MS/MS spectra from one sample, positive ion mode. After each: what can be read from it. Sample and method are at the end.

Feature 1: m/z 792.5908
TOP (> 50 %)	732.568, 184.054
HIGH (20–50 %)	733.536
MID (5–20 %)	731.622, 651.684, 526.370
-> Ion formula probably C46H83NO7P+. This scan alone may not settle the call. It comes off at 1205 s.

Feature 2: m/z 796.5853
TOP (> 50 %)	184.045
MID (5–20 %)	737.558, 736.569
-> Ion formula probably C45H83NO8P+. This scan alone may not settle the call. It comes off at 1179 s.

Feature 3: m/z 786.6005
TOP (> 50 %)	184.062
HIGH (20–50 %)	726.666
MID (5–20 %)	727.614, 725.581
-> Ion formula probably C44H85NO8P+. Much of the strong signal is not assigned to this ion. It comes off at 1223 s.

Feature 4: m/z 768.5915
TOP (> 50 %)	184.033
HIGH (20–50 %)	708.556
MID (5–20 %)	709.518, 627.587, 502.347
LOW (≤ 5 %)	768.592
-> Ion formula probably C44H83NO7P+. It comes off at 1208 s.

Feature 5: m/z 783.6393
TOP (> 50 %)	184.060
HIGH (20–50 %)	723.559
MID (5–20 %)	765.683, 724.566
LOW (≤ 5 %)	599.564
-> Ion formula probably C45H88N2O6P+. This scan alone may not settle the call. It comes off at 1239 s.

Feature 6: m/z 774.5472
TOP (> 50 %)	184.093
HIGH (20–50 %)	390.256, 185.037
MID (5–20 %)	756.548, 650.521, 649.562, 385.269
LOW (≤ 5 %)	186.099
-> Ion formula probably C45H77NO7P+. This scan alone may not settle the call. It comes off at 1193 s.

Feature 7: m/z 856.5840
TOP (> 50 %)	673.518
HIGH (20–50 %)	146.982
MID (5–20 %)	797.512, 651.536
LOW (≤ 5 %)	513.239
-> A weak lead: PC 40:6, C48H84NO8P, [M+Na]+. Estimated probability 0.61. It comes off at 1212 s.
Annotated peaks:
797.512 = C45H75NaO8P+ (loss of C3H9N)
651.536 = C43H71O4+
513.239 = C27H39NaO6P+
146.982 = C2H5NaO4P+

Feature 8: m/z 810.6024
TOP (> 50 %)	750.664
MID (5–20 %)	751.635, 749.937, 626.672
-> Ion formula C46H85NO8P+; adduct and structure open. This scan alone may not settle the call. Much of the strong signal is not assigned to this ion. It comes off at 1253 s.

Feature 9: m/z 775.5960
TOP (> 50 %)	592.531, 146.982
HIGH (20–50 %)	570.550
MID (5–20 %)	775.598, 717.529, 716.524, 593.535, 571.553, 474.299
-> Ion formula probably C42H84N2O8P+. This scan alone may not settle the call. Estimated probability 0.80. It comes off at 1158 s.
Annotated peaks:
775.598 = precursor
716.524 = C39H75NO8P+ (loss of C3H9N)
592.531 = C37H70NO4+ (loss of C5H14NO4P)
474.299 = C24H45NO6P+

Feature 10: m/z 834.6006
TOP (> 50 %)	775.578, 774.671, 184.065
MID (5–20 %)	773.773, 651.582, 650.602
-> Ion formula probably C48H85NO8P+. This scan alone may not settle the call. Much of the strong signal is not assigned to this ion. It comes off at 1185 s.

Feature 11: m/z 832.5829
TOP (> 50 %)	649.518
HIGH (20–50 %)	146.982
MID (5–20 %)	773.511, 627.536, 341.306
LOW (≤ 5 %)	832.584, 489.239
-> A weak lead: PC 38:4, C46H84NO8P, [M+Na]+. Estimated probability 0.50. It comes off at 1243 s.
Annotated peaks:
832.584 = precursor
773.511 = C43H75NaO8P+ (loss of C3H9N)
489.239 = C25H39NaO6P+
341.306 = C21H41O3+
146.982 = C2H5NaO4P+

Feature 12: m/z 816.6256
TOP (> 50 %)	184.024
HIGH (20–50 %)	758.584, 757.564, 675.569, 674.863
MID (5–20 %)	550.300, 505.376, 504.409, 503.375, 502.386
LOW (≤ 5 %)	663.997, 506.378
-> Ion formula probably C44H87N3O8P+. Another ion of the same compound would help confirm this. Estimated probability 0.69. It comes off at 1154 s.
Annotated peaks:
758.584 = C41H81N3O7P+ (loss of C3H6O)
757.564 = C42H80NO8P+•
184.024 = C7H6NO5+

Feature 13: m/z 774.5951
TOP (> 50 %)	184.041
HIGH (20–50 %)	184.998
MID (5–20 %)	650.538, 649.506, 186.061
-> Ion formula probably C43H83NO8P+. The selected precursor is its M+2 isotope peak. It comes off at 1177 s.

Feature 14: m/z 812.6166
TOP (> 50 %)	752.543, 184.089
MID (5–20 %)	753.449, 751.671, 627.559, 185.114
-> A weak lead: PC 38:3, C46H86NO8P, [M+H]+. Estimated probability 0.59. It comes off at 1253 s.

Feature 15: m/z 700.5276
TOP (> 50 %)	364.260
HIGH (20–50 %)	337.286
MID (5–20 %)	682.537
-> Ion formula probably C39H75NO7P+. Estimated probability 0.74. It comes off at 1231 s.
Annotated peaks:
364.260 = C22H36O4+•

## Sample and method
Instrument: LTQ Velos ETD
Method: LC-MS/MS lipidomics positive mode
Run type: pooled QC
Study: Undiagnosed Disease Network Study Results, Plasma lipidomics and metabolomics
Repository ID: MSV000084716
